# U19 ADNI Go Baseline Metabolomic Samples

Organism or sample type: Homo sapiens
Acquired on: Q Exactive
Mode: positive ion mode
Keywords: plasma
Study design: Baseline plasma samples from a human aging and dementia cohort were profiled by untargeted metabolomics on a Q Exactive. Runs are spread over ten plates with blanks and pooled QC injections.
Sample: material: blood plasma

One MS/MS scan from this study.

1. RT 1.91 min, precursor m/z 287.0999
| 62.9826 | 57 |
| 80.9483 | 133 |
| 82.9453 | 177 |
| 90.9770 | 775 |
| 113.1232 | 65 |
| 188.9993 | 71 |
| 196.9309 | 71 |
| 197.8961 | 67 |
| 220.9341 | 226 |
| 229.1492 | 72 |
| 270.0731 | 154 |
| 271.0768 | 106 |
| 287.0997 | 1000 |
Neutral losses: NH3 to 270.0731. Composition C13H16N2NaO4+; not identified further. This ion alone may not settle the call. Some main peaks are unassigned, so the spectrum may be mixed.
